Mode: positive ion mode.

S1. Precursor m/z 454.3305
(81.0697; 57) "C6H9+"|(95.0854; 216) "C7H11+"|(107.0852; 55) "C8H11+"|
(134.0596; 78) "C8H8NO+"|(150.0547; 999) "C8H8NO2+"|(190.0860; 67) "C11H12NO2+"|
(436.3210; 127) "C29H42NO2+ loss of H2O"
Call: Ion C29H44NO3+, likely [M+H]+ of C29H43NO3; structure open. (p = 0.90). Retention 809 s.

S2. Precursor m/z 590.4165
(81.0699; 103) "C6H9+"|(95.0852; 123) "C7H11+"|(97.1014; 47) "C7H13+"|
(109.1009; 82) "C8H13+"|(121.1009; 103) "C9H13+"|(129.0543; 199) "C6H9O3+"|
(156.0416; 132) "C3H11NO4P+"|(435.3820; 999) "C28H51O3+"|(590.4174; 300) "C31H61NO7P+ (precursor)"
Call: Ion C31H61NO7P+, likely [M+H]+ of C31H60NO7P; structure open. (p = 0.82). Retention 890 s.
Candidates for C31H60NO7P [M+H]+, with the chance of each: CCCCCC=CCC=CCCCCCCCCCCCCOCC(COP(=O)(O)OCCNC)OC(=O)CC (in silico): 0.12; not listed: 0.88

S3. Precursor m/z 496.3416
(95.0853; 277) "C7H11+"|(107.0854; 152) "C8H11+"|(119.0855; 58) "C9H11+"|
(121.1010; 59) "C9H13+"|(134.0599; 665) "C8H8NO+"|(135.1174; 62) "C10H15+"|
(148.0770; 48) "C9H10NO+"|(150.0548; 999) "C8H8NO2+"|(161.1331; 65) "C12H17+"|
(174.0915; 56) "C11H12NO+"|(190.0862; 61) "C11H12NO2+"|(418.3116; 158) "C29H40NO+ loss of C2H6O3"|
(478.3322; 608) "C31H44NO3+ loss of H2O"
Call: Ion formula probably C31H46NO4+. (p = 0.69). Retention 912 s.

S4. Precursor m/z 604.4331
(67.0547; 45) "C5H7+"|(81.0698; 185) "C6H9+"|(95.0850; 202) "C7H11+"|
(97.1008; 91) "C7H13+"|(107.0853; 65) "C8H11+"|(109.1007; 132) "C8H13+"|
(119.0848; 87) "C9H11+"|(129.0544; 288) "C6H9O3+"|(133.1008; 107) "C10H13+"|
(147.1167; 52) "C11H15+"|(156.0425; 107)|(357.3501; 98) "C26H45+"|
(449.3979; 999) "C29H53O3+"|(604.4332; 365) "C32H63NO7P+ (precursor)"
Call: Ion C32H63NO7P+, likely [M+H]+ of C32H62NO7P; structure open. (p = 0.81). Retention 980 s.
Candidates for C32H62NO7P [M+H]+, with the chance of each: CCCCCCCCCCCCCCCCC=CCCC=CCCCC(=O)OCC(O)COP(=O)(O)OCCNC (in silico): 0.18; not listed: 0.82

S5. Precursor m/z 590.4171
(81.0695; 144) "C6H9+"|(95.0850; 154) "C7H11+"|(97.1007; 76) "C7H13+"|
(109.1009; 86) "C8H13+"|(121.1012; 88) "C9H13+"|(129.0542; 255) "C6H9O3+"|
(133.1010; 90) "C10H13+"|(147.1160; 51) "C11H15+"|(357.3499; 79) "C26H45+"|
(449.3982; 999) "C29H53O3+"|(590.4175; 197) "C31H61NO7P+ (precursor)"
Call: Ion formula probably C31H61NO7P+. (p = 0.84). Retention 985 s.

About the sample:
Source: Burkholderia multivorans
Acquired on: impact II
Time: 48 h
Medium: LB
Strain: CF1
Extract: ethyl acetate
Data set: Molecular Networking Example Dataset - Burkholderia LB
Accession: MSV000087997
